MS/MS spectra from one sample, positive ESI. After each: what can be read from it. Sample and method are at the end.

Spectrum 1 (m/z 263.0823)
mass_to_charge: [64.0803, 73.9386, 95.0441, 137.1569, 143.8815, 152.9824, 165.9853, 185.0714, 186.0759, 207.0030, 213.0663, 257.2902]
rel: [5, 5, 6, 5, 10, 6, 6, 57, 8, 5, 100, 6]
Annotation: Ranked ion formulas (unconfirmed): C16H11N2O2+ (42% of fragment height). Observed at 19.6 min.

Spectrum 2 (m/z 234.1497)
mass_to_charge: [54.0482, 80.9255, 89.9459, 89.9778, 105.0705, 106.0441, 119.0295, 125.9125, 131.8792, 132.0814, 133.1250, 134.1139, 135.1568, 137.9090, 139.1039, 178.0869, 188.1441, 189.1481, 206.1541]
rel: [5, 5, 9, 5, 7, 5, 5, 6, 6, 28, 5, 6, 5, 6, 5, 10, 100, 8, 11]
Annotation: Ion formula C14H20NO2+; adduct and structure open. A better scan would help confirm this. (p = 0.97). Observed at 16.6 min.
Annotated peaks: 206.1541: C13H20NO+; 188.1441: C13H18N+; 178.0869: C10H12NO2+; 132.0814: C9H10N+; 105.0705: C8H9+

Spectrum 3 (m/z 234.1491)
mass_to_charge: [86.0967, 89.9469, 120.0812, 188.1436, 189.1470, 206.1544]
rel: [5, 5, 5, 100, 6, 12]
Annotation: Ion formula C14H20NO2+; adduct and structure open. A better scan would help confirm this. (p = 0.97). Observed at 19.4 min.
Annotated peaks: 206.1544: C13H20NO+; 188.1436: C13H18N+; 120.0812: C8H10N+; 86.0967: C5H12N+

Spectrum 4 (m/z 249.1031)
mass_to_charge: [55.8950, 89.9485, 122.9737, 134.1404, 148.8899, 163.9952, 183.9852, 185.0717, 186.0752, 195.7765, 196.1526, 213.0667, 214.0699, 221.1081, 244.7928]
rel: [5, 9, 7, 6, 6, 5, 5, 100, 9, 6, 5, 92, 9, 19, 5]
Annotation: Tentative composition C16H13N2O+. (p = 0.64). Observed at 21.6 min.
Annotated peaks: 221.1081: C15H13N2+; 185.0717: C11H9N2O+

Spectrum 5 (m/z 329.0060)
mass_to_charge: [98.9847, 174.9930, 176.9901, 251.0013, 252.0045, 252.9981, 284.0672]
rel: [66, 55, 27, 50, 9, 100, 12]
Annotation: Ranked ion formulas (unconfirmed): C6H11N4O8P2+ (55% of fragment height). Observed at 17.8 min.

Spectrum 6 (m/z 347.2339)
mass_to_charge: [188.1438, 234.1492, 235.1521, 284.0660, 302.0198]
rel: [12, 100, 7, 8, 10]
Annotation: Ranked ion formulas (unconfirmed): C20H31N2O3+ (35% of fragment height). Observed at 19.4 min.

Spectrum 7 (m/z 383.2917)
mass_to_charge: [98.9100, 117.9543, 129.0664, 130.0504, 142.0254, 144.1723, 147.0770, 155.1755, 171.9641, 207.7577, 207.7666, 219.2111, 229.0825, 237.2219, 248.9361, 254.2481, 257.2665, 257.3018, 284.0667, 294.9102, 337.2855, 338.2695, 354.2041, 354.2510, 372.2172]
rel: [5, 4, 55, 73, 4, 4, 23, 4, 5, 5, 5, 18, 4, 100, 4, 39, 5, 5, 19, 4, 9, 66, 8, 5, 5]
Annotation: Likely the lipid FA 16:1 amide of glutamine (C21H38N2O4, [M+H]+). (p = 0.84). Observed at 22.6 min.
Annotated peaks: 338.2695: C20H36NO3+; 337.2855: C20H37N2O2+; 254.2481: C16H32NO+; 237.2219: C16H29O+; 219.2111: C16H27+; 147.0770: C5H11N2O3+; 130.0504: C5H8NO3+; 129.0664: C5H9N2O2+

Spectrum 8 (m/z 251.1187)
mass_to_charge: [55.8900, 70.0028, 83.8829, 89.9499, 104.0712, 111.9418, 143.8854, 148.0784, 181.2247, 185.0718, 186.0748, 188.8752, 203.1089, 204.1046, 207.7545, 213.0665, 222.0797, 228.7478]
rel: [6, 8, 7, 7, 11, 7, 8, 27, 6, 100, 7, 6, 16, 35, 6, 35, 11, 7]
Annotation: Tentative composition C16H15N2O+. Much of the strong signal is not assigned to this ion. Observed at 21.3 min.

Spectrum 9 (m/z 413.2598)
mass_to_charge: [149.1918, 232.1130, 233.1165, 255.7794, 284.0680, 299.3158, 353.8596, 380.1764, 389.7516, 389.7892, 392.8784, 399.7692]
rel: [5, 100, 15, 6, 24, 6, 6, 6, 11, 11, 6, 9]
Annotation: Tentative composition C28H33N2O+. (p = 0.53). Observed at 16.4 min.
Annotated peaks: 232.1130: C17H14N+
Ranked candidates for C28H32N2O [M+H]+: Cc1cc(C)cc(-c2[nH]c3ccccc3c2CCNCCCCc2ccc(O)cc2)c1: 0.10; Cc1cccc(-c2[nH]c3ccccc3c2CCNCCCCc2ccc(O)cc2)c1C: 0.03; Cc1ccc(C)c(-c2[nH]c3ccccc3c2CCNCCCCc2ccc(O)cc2)c1: 0.03; other: 0.84

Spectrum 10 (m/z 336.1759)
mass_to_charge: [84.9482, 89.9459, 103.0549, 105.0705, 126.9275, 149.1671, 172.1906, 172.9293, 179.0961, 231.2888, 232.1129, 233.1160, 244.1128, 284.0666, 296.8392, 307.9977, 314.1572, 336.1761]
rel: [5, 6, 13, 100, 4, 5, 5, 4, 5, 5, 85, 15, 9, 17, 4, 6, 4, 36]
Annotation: Fragments with one fitting formula: 105.0705 C8H9+, 103.0549 C8H7+. Ranked ion formulas (unconfirmed): C25H22N+ (40% of fragment height). Observed at 15.9 min.

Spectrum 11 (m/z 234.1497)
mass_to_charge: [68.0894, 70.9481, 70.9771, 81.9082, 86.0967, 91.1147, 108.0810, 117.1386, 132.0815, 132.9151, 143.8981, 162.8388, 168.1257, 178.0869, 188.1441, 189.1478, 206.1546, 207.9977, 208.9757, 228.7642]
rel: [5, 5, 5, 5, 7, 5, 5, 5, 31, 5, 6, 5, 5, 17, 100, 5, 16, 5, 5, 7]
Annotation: Tentative composition C14H20NO2+. The call may need more than this one scan. (p = 0.69). Observed at 18.3 min.
Annotated peaks: 206.1546: C13H20NO+; 188.1441: C13H18N+; 178.0869: C10H12NO2+; 132.0815: C9H10N+; 108.0810: C7H10N+; 86.0967: C5H12N+

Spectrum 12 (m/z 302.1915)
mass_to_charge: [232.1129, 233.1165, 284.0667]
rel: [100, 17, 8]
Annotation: Ranked ion formulas (unconfirmed): C22H24N+ (35% of fragment height). Observed at 16.0 min.

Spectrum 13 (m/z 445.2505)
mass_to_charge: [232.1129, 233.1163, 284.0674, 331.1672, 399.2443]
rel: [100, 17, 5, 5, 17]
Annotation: Tentative composition C28H33N2O3+. (p = 0.58). Observed at 15.6 min.
Annotated peaks: 399.2443: C27H31N2O+; 232.1129: C17H14N+

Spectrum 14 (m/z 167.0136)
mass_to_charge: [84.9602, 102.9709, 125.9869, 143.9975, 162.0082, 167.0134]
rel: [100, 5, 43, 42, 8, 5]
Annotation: Likely inorganic or metal-containing ion. (p = 0.80). Observed at 16.3 min.

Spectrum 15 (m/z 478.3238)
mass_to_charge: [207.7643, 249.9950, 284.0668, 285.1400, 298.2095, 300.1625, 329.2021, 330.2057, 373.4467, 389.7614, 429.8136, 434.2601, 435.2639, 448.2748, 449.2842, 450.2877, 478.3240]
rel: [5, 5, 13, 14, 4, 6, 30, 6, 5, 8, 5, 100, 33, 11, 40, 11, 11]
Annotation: C33H40N3+; most likely C33H39N3 as [M+H]+. No structure assigned. Likely class: Benzene and substituted derivatives. (p = 0.84). Observed at 23.2 min.
Annotated peaks: 478.3240: C33H40N3+ (precursor); 449.2842: C31H35N3+•; 448.2748: C31H34N3+; 434.2601: C30H32N3+; 329.2021: C23H25N2+; 285.1400: C20H17N2+
Ranked candidates: CCN=C1C=CC(=C(c2ccc(N(CC)CC)cc2)c2ccc(N(CC)CC)cc2)c2ccccc21 as [M+H]+: 0.53; cascade blue, CCNc1cc(C(=C2C=CC(=[N+](CC)CC)C=C2)c2ccc(N(CC)CC)cc2)cc2ccccc12 as [M]+: 0.08; CCN=C1C=C(c2ccc(N(CC)CC)cc2)C(=Cc2ccc(N(CC)CC)cc2)c2ccccc21 as [M+H]+: 0.06; other: 0.33

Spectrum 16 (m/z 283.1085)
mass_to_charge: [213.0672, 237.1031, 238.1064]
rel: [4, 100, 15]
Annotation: Precursor loses CH2O2 to 237.1031. Ranked ion formulas (unconfirmed): C16H15N2O3+ (33% of fragment height). If right, neutral C16H14N2O3, [M+H]+. Under C16H15N2O3+: assigned ions: 237.1031 C15H13N2O+, 213.0672 C12H9N2O2+. Observed at 15.1 min.

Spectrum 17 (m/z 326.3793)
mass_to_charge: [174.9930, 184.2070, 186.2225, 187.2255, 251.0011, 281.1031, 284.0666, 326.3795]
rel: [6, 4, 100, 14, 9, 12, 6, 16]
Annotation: [M]+ of C22H48N; a weak lead is Didecyl-dimethylammonium, CCCCCCCCCC[N+](C)(C)CCCCCCCCCC or something close to it. Likely class: Organonitrogen compounds. (p = 0.57). Observed at 24.9 min.
Annotated peaks: 326.3795: C22H48N+ (precursor); 186.2225: C12H28N+; 184.2070: C12H26N+
Ranked candidates for C22H48N [M]+: Didecyl-dimethylammonium, CCCCCCCCCC[N+](C)(C)CCCCCCCCCC: 0.57; other: 0.43

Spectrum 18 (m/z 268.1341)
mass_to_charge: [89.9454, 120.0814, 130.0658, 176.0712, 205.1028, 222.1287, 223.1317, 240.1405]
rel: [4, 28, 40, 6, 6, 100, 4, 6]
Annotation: Ion formula C17H18NO2+; adduct and structure open. A better scan would help confirm this. (p = 0.93). Observed at 16.0 min.
Annotated peaks: 222.1287: C16H16N+; 176.0712: C10H10NO2+; 130.0658: C9H8N+; 120.0814: C8H10N+

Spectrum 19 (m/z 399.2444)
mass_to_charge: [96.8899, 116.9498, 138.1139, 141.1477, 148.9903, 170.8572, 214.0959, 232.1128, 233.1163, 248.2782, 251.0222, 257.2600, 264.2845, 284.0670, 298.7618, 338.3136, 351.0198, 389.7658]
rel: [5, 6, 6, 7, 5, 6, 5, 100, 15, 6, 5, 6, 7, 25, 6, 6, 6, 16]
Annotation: Tentative composition C27H31N2O+. (p = 0.68). Observed at 15.7 min.
Annotated peaks: 232.1128: C17H14N+
Ranked candidates for C27H30N2O [M+H]+: Nc1cccc(-c2ccc3cc(CC4CCN(C5CCCCC5)C4=O)ccc3c2)c1: 0.16; other: 0.84

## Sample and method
Organism or sample type: Pseudomonas
This injection: strain: KRD198
Dataset: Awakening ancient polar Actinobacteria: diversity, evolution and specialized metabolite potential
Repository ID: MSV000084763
